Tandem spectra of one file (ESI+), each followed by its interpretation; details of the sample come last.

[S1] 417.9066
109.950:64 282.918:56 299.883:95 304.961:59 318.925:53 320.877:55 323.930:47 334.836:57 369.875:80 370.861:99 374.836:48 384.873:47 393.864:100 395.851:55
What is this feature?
No formula scored well. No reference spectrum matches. Retention 1.8 min.

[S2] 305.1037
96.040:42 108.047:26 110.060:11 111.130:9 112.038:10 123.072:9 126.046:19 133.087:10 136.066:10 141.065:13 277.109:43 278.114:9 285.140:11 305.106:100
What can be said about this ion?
Mass differences fit CO to 277.109. No formula scored well. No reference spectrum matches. Retention 2.3 min.

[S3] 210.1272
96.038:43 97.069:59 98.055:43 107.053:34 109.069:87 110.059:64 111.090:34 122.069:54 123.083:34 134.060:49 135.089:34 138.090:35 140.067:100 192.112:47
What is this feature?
No formula scored well. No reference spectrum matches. Retention 2.1 min.

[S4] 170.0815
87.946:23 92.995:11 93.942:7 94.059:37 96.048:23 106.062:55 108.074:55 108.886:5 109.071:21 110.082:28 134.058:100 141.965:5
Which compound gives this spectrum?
Ion C8H12NO3+, likely [M+H]+ of C8H11NO3; structure open. Retention 2.7 min.

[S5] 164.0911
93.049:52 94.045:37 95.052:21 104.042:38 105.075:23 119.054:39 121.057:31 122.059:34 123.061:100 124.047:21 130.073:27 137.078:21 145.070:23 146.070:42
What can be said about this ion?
Tentative composition C7H10N5+. This scan alone may not settle the call. Much of the strong signal is not assigned to this ion. Retention 2.0 min.

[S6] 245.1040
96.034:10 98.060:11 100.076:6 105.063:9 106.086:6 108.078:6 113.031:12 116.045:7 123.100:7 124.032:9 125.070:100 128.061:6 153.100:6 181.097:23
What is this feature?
Small ions: 106.086 C4H12NO2+. Tentative formulas, best first: C12H13N4O2+, score 0.29. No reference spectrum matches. Retention 2.2 min.

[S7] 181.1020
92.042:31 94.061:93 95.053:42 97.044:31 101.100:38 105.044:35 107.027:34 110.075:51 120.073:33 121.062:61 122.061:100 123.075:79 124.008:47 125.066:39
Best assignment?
No formula scored well. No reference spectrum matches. Retention 2.1 min.

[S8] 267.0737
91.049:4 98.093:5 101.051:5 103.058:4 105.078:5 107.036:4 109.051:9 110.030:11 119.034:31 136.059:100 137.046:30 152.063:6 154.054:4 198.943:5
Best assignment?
Tentative formulas, best first: C8H16N2O6P+, score 0.08. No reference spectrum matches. Retention 2.9 min.

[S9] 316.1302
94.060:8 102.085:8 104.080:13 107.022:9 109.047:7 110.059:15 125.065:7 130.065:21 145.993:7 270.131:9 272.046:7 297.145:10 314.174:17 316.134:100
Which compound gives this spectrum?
Small ions: 104.080 C3H10N3O+. No formula scored well. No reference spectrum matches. Retention 3.0 min.

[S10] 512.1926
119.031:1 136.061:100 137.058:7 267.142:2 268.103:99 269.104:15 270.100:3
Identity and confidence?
Tentative formulas, best first: C27H30NO9+, score 0.28. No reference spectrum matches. Retention 2.1 min.

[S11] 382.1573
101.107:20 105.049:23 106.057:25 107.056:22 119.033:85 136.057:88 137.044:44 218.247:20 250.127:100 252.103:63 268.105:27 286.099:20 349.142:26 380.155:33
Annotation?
Small ions: 101.107 C5H13N2+. No formula scored well. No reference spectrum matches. Retention 2.7 min.

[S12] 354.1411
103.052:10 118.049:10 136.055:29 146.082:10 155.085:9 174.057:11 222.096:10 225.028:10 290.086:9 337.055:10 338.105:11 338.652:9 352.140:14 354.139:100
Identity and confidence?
Mass differences fit C5H8O4 to 222.096. Small ions: 118.049 C4H8NO3+. No formula scored well. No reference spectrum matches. Retention 3.0 min.

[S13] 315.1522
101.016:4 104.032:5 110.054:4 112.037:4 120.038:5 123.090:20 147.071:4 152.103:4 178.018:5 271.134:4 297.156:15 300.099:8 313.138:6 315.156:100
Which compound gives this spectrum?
Small ions: 104.032 C3H6NO3+. No formula scored well. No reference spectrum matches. Retention 2.8 min.

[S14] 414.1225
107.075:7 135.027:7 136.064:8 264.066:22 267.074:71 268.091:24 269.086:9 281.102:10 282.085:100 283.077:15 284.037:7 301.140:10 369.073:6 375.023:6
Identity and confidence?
No formula scored well. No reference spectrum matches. Retention 3.0 min.

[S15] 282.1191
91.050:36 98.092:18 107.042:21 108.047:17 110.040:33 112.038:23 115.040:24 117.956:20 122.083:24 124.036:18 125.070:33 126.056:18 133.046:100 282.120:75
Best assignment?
Tentative composition C11H16N5O4+. This scan alone may not settle the call. Estimated probability 0.80. Retention 2.8 min.
Assigned peaks: 282.120 precursor; 126.056 C6H8NO2+; 125.070 C6H9N2O+; 112.038 C5H6NO2+; 91.050 C2H7N2O2+

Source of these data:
Source: Bacteria (unidentified marine isolate)
Acquired on: micrOTOF-Q II
Preparation in this study: Cultures in A1 liquid medium extracted with ethyl acetate; reverse phase C18 LC-MS on micrOTOF-Q II, electrospray positive mode.
This injection: method: C18 reverse phase, ESI positive, micrOTOF-Q II; medium: A1 liquid medium; insecticidal activity class: C; extract: ethyl acetate; material: bacterial culture extract
Study: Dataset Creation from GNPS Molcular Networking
